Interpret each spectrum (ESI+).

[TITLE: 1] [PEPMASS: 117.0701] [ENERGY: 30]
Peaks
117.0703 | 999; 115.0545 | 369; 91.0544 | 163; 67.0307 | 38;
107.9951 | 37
Ion formula C9H9+; adduct and structure open. The spectrum may be mixed. tR 4.9 min.

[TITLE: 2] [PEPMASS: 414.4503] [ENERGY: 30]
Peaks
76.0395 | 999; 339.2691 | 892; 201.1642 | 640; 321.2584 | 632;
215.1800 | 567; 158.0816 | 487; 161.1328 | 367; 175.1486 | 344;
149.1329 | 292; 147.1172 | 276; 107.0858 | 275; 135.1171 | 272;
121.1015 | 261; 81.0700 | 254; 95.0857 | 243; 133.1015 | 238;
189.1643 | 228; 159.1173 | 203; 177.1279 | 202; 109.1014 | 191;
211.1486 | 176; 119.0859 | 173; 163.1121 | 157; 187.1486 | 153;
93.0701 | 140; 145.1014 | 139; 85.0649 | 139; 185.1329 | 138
Fragments with one fitting formula: 163.1121 C11H15O+, 161.1328 C12H17+, 159.1173 C12H15+, 158.0816 C7H12NO3+, 149.1329 C11H17+, 147.1172 C11H15+, 145.1014 C11H13+, 135.1171 C10H15+, 133.1015 C10H13+, 121.1015 C9H13+, 119.0859 C9H11+, 109.1014 C8H13+, 107.0858 C8H11+, 95.0857 C7H11+, 93.0701 C7H9+, 85.0649 C5H9O+, 81.0700 C6H9+, 76.0395 C2H6NO2+. The spectrum may be mixed. tR 4.9 min.

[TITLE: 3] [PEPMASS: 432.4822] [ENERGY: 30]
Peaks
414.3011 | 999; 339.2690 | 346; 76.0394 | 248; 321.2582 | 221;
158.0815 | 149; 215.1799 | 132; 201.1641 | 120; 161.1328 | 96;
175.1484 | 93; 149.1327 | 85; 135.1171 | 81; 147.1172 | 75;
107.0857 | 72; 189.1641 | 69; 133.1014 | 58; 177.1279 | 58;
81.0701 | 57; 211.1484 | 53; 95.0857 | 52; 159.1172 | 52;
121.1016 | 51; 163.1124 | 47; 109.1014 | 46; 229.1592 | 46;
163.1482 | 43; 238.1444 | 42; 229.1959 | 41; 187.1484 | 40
Fragments with one fitting formula: 161.1328 C12H17+, 159.1172 C12H15+, 158.0815 C7H12NO3+, 149.1327 C11H17+, 147.1172 C11H15+, 135.1171 C10H15+, 133.1014 C10H13+, 121.1016 C9H13+, 107.0857 C8H11+, 95.0857 C7H11+, 81.0701 C6H9+, 76.0394 C2H6NO2+. The spectrum may be mixed. tR 5.0 min.

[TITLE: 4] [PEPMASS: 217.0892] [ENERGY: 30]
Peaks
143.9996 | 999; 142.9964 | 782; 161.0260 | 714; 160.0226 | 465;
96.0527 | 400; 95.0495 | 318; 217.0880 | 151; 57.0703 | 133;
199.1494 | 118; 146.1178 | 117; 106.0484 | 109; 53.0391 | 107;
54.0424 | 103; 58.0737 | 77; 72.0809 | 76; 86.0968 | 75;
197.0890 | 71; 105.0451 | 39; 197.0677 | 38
Probably not a sample metabolite as such: magnesium adduct ion, MgC4H16N3O4Na+. tR 5.0 min.

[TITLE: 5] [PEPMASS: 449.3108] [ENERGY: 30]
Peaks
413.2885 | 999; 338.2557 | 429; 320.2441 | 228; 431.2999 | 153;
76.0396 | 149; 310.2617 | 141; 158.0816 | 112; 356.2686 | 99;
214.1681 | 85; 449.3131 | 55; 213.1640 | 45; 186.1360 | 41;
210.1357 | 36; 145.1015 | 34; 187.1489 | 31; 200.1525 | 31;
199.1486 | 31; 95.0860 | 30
Ion formula C26H42NO5+; adduct and structure open. What was isolated is the M+1 isotope of that ion. tR 5.0 min.

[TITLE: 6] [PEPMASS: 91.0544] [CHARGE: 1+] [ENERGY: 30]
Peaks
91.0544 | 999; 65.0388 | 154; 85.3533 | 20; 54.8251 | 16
Ion formula C7H7+; adduct and structure open. A better scan would help confirm this. tR 5.0 min.
Annotated peaks: 65.0388 = C5H5+ (C2H2 lost) | 91.0544 = precursor

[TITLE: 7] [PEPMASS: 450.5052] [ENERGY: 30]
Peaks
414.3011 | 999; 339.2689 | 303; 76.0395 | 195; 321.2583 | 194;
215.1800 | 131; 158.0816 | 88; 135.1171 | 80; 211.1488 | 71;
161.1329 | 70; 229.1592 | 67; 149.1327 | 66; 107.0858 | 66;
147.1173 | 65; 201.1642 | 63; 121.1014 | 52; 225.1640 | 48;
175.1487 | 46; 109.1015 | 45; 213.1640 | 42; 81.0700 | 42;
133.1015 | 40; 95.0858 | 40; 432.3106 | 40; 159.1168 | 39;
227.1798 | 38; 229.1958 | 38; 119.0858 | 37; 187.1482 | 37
Fragments with one fitting formula: 161.1329 C12H17+, 158.0816 C7H12NO3+, 149.1327 C11H17+, 147.1173 C11H15+, 135.1171 C10H15+, 121.1014 C9H13+, 107.0858 C8H11+, 76.0395 C2H6NO2+. The spectrum may be mixed. tR 5.0 min.

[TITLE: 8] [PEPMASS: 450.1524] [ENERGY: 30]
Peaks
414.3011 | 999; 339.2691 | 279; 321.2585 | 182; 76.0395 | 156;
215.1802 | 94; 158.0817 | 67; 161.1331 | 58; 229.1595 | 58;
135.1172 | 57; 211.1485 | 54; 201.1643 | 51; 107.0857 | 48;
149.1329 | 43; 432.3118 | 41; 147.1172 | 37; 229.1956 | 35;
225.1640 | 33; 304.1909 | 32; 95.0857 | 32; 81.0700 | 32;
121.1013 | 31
Fragments with one fitting formula: 161.1331 C12H17+, 158.0817 C7H12NO3+, 135.1172 C10H15+, 76.0395 C2H6NO2+. The spectrum may be mixed. tR 5.0 min.

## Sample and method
Organism or sample type: Homo sapiens
Acquired on: Thermo Q Exactive Plus Orbitrap
Method: HILIC, positive mode
Material: jejunum lumen supernatant
Time: time point 3
Sample metadata: factor: Time point 3
Dataset: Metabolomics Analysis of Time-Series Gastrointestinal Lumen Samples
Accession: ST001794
